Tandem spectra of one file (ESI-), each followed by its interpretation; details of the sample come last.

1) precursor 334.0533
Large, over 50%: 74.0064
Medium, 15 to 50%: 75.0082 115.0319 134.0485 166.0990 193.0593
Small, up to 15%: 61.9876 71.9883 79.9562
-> Ranked ion formulas (unconfirmed): C11H16N3O5S2- (82% of fragment height). Observed at 1.6 min.

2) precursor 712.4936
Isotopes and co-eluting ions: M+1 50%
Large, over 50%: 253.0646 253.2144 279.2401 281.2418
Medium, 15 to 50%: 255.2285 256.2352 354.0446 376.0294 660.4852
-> Ion formula probably C37H72NNaO8P-. This ion alone may not settle the call. Observed at 1.7 min.

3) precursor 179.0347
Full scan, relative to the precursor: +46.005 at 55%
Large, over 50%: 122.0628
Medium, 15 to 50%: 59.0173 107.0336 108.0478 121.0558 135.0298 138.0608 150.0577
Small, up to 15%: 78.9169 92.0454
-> Ion formula probably C9H7O4-. Much of the strong signal is not assigned to this ion. Observed at 1.7 min.

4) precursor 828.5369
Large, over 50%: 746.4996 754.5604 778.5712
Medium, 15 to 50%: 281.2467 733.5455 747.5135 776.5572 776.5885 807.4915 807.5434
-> Ion formula probably C42H80NNaO11P-. This ion alone may not settle the call. Observed at 1.7 min.

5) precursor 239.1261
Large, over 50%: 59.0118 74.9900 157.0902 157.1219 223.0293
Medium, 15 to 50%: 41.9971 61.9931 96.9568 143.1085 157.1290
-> Small ions: 143.1085 C8H15O2-. The spectrum may be mixed. Observed at 1.7 min.

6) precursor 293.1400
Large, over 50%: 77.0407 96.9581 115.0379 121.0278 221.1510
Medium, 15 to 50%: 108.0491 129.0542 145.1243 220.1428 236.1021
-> Ion C16H21O5-, likely [M-H]- of C16H22O5; structure open. Much of the strong signal is not assigned to this ion. Observed at 1.7 min.

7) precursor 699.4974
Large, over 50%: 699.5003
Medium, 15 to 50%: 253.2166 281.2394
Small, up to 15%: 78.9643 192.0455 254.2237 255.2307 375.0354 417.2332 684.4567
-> Tentatively 1-palmitoyl-2-linoleoyl-glycero-3-phosphoethanol, CCCCCC=CCC=CCCCCCCCC(=O)OC(COC(=O)CCCCCCCCCCCCCCC)COP(=O)(O)OCC or a related isomer (C39H73O8P, [M-H]-). (p = 0.51). Observed at 1.8 min.
Annotated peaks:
- m/z 699.5003 C39H72O8P- precursor
- m/z 255.2307 C16H31O2-
- m/z 253.2166 C16H29O2-
Possible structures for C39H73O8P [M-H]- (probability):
- CCCCCC=CCC=CCCCCCCCC(=O)OCC(COP(=O)(O)OCC)OC(=O)CCCCCCCCCCCCCCC, p=0.16
- CCCCCCC=CCCCCCCCC(=O)OCC(COP(=O)(O)OC)OC(=O)CCCCCCCC=CCCCCCCCCC, p=0.14
- 1-palmitoyl-2-linoleoyl-glycero-3-phosphoethanol, CCCCCC=CCC=CCCCCCCCC(=O)OC(COC(=O)CCCCCCCCCCCCCCC)COP(=O)(O)OCC, p=0.05
- other, p=0.65

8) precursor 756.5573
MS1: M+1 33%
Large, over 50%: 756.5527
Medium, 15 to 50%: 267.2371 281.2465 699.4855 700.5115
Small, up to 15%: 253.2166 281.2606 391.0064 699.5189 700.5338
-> Ion formula probably C42H79NO8P-. Observed at 1.8 min.
Annotated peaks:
- m/z 756.5527 C42H79NO8P- precursor
- m/z 700.5338 C39H75NO7P-
- m/z 281.2465 C18H33O2-
- m/z 253.2166 C16H29O2-

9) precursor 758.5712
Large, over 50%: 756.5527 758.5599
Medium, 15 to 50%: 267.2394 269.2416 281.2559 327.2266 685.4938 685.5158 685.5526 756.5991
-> Ion formula probably C42H81NO8P-. Observed at 1.8 min.

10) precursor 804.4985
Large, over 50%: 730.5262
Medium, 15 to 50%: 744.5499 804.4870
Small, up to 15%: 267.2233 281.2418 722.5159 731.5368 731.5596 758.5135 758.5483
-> Ion formula probably C39H74F3NO10P-. This ion alone may not settle the call. The spectrum may be mixed. Observed at 1.8 min.

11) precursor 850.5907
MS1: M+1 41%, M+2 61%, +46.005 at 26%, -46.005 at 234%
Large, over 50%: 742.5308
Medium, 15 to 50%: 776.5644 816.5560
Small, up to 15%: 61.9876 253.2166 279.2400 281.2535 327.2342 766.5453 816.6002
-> Ion formula C48H85NO9P-; adduct and structure open. This scan alone may not settle the call. (p = 0.96). Observed at 1.8 min.
Annotated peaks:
- m/z 816.5560 C47H79NO8P-
- m/z 327.2342 C22H31O2-
- m/z 253.2166 C16H29O2-

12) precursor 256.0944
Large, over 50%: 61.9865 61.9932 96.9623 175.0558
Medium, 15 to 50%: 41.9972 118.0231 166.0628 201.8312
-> Ion formula C10H14N3O5-; adduct and structure open. This ion alone may not settle the call. Much of the strong signal is not assigned to this ion. The spectrum may be mixed. Observed at 1.8 min.

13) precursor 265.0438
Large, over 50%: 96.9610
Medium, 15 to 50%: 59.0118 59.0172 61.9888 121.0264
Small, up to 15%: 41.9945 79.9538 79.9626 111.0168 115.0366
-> Reads as inorganic or metal-containing ion. This scan alone may not settle the call. (p = 0.78) The spectrum may be mixed. Observed at 1.9 min.

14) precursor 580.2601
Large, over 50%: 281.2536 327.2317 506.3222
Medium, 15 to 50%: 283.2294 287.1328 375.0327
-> Ion formula probably C33H34F4N3O2-. Observed at 1.9 min.

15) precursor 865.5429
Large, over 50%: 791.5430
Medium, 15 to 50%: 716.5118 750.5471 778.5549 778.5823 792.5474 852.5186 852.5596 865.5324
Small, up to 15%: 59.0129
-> Precursor loses C2H2O3 to 791.5430. Small ions: 59.0129 C2H3O2-. Observed at 1.9 min.

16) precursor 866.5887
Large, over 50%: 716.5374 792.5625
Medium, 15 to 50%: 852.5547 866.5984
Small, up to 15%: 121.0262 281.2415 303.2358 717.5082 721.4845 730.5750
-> Ion formula probably C48H85NO10P-. Observed at 2.0 min.

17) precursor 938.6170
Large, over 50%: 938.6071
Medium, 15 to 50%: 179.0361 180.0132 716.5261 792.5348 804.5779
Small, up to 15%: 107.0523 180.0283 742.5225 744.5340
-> Ion formula probably C51H89NO12P-. This ion alone may not settle the call. (p = 0.67). Observed at 2.0 min.
Annotated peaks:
- m/z 938.6071 C51H89NO12P- precursor
- m/z 179.0361 C9H7O4-

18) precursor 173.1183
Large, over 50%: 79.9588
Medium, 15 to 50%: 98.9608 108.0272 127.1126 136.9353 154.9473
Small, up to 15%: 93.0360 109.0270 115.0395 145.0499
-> Ion formula probably C9H17O3-. This spectrum alone may not be enough to confirm it. Much of the strong signal is not assigned to this ion. The spectrum may be mixed. Observed at 2.0 min.

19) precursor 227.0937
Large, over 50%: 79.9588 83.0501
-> Ion formula probably C11H15O5-. This scan alone may not settle the call. (p = 0.82) The spectrum may be mixed. Observed at 2.0 min.
Annotated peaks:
- m/z 83.0501 C5H7O-

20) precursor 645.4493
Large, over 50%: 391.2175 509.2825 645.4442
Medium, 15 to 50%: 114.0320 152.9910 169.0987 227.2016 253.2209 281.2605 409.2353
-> Ion formula probably C35H66O8P-. Observed at 2.0 min.

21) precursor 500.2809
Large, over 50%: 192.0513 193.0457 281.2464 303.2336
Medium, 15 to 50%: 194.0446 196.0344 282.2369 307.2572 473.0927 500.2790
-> Ion formula probably C23H44NNaO7P-. This ion alone may not settle the call. (p = 0.63). Observed at 2.0 min.
Annotated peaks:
- m/z 500.2790 C23H44NNaO7P- precursor
- m/z 303.2336 C20H31O2-
- m/z 196.0344 C3H12NNaO5P-

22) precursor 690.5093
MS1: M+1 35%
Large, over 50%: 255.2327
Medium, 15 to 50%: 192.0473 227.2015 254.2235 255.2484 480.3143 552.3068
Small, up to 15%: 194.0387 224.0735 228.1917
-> Ion C37H73NO8P-, likely [M-H]- of C37H74NO8P; structure open. Class: Glycerophospholipids. (p = 0.96). Observed at 2.1 min.
Annotated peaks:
- m/z 255.2327 C16H31O2-
- m/z 227.2015 C14H27O2-

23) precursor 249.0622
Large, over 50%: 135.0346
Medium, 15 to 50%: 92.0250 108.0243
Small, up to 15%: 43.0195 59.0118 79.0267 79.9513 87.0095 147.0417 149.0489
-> Ion formula probably C10H9N4O4-. This scan alone may not settle the call. The spectrum may be mixed. Observed at 2.1 min.

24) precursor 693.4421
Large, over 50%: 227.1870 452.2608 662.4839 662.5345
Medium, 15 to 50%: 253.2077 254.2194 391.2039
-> Ion formula probably C37H67NaO8P-. This ion alone may not settle the call. Observed at 2.1 min.

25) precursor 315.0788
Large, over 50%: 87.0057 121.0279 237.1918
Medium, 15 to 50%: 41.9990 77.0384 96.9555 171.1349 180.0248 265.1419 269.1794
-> Ion formula probably C16H15N2O3S-. This ion alone may not settle the call. Much of the strong signal is not assigned to this ion. Observed at 2.1 min.

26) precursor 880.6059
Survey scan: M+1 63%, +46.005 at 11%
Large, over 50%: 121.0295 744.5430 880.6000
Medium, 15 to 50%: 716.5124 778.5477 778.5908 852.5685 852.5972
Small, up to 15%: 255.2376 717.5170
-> Ion formula probably C49H87NO10P-. This scan alone may not settle the call. Observed at 2.1 min.

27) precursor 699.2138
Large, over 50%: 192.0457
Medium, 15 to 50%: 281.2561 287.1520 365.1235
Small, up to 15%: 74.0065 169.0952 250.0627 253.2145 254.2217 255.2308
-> Unknown. Observed at 2.2 min.

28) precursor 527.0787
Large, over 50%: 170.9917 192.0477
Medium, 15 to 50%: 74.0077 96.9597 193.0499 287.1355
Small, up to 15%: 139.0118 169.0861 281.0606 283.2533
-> Ranked ion formulas (unconfirmed): C16H25N4O10P2S- (79% of fragment height). Observed at 2.2 min.

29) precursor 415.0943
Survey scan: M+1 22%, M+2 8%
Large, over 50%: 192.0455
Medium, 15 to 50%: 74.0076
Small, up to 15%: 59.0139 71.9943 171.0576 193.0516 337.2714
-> Ranked ion formulas (unconfirmed): C15H19N4O8S- (87% of fragment height). Observed at 2.3 min.

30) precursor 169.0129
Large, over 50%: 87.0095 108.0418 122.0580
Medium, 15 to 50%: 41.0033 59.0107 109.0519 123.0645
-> Ion formula probably C7H5O5-. Possibly formed in the source. Much of the strong signal is not assigned to this ion. The spectrum may be mixed. Observed at 2.3 min.

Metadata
Sample origin: Homo sapiens
MS platform: ABI Sciex 6600 TripleTOF
This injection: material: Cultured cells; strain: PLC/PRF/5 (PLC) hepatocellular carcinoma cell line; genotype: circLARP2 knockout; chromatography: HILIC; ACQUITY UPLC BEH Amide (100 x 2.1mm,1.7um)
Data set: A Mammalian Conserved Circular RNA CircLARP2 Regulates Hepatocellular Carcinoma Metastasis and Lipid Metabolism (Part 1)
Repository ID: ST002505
